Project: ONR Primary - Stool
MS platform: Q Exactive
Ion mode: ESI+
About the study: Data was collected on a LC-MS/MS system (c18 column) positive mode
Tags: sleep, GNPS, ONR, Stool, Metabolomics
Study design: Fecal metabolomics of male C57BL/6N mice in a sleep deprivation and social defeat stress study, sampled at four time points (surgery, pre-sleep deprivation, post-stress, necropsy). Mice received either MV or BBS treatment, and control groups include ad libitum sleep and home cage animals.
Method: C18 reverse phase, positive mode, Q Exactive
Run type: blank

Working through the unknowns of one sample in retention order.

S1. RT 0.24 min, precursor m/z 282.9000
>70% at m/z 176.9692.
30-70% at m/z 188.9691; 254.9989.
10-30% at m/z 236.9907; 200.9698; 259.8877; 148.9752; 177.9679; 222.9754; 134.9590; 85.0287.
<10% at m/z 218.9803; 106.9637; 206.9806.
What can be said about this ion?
Reads as inorganic or metal-containing ion. Confidence 0.65.

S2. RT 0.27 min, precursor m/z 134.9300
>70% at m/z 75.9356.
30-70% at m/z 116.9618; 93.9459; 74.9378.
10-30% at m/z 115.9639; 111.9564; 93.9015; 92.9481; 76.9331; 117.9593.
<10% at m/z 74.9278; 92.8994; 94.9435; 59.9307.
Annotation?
Reads as inorganic or metal-containing ion. Confidence 0.65.

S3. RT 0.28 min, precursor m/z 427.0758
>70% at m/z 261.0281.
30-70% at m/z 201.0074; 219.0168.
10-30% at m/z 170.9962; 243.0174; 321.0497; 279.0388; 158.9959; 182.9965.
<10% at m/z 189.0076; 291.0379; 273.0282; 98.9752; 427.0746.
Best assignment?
Candidate ion formulas, none certain: C12H19N4O11S+ (score 0.08, explains 94%). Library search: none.

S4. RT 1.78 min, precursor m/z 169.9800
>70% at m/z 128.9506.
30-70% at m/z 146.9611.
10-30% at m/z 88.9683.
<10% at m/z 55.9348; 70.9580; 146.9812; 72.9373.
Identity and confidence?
Reads as inorganic or metal-containing ion. Confidence 0.80.

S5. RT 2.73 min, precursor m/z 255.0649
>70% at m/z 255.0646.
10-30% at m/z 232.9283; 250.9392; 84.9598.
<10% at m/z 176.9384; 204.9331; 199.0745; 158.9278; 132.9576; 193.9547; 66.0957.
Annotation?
Reads as inorganic or metal-containing ion. Confidence 0.80.

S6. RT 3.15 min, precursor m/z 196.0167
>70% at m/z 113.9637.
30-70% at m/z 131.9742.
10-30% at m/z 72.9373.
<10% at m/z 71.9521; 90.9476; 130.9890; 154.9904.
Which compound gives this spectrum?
Reads as inorganic or metal-containing ion. Confidence 0.80.

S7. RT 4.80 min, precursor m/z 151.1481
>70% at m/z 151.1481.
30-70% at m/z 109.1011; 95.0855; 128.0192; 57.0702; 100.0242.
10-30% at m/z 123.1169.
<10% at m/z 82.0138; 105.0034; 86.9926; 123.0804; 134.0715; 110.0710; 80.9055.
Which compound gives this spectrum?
Precursor loses C2H4 to 123.1169, C3H6 to 109.1011, C4H8 to 95.0855. Ion formula C11H19+; adduct and structure open. This scan alone may not settle the call. Confidence 0.98.

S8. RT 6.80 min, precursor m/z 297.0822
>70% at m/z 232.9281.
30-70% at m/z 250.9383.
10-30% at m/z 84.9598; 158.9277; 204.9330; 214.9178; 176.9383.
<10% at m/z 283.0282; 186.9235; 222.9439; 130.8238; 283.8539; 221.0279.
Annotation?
Reads as iron adduct ion (FeC10H25O4S+). Confidence 0.56.

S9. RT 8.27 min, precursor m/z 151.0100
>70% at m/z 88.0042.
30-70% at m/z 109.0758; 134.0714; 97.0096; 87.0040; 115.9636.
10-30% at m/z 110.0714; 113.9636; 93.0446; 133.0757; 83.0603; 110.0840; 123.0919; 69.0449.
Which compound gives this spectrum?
No confident formula. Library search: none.

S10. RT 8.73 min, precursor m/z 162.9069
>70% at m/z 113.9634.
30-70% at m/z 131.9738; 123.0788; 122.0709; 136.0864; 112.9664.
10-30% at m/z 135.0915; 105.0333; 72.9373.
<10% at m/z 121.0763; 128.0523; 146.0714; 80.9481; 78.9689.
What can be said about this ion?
Reads as inorganic or metal-containing ion. Confidence 0.80.

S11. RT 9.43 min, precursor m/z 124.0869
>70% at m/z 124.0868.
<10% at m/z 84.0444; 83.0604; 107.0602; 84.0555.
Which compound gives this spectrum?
Precursor loses NH3 to 107.0602. Ion formula C6H10N3+; adduct and structure open. Likely class: Diazines. Confidence 1.00.

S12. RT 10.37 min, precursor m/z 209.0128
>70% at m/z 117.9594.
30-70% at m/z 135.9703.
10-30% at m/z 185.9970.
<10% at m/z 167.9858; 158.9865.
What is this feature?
Reads as inorganic or metal-containing ion. Confidence 0.80.

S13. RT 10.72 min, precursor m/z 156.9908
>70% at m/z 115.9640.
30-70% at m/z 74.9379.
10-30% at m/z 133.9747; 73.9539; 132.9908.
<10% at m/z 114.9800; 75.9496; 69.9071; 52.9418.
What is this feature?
Reads as inorganic or metal-containing ion. Confidence 0.80.

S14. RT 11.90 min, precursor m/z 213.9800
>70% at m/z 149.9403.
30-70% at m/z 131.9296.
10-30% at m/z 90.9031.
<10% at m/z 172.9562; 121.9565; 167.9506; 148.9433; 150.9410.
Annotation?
Reads as inorganic or metal-containing ion. Confidence 0.80.

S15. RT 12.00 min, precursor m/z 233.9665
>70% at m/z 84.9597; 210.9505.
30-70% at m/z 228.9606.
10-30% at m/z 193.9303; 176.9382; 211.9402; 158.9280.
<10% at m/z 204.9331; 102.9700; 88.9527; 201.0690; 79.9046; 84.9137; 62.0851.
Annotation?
Reads as inorganic or metal-containing ion. Confidence 0.80.

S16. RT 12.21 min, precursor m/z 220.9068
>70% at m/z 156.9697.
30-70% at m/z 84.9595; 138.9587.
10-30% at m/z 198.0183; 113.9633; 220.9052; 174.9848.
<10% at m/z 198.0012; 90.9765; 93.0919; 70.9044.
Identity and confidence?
Reads as inorganic or metal-containing ion. Confidence 0.80.
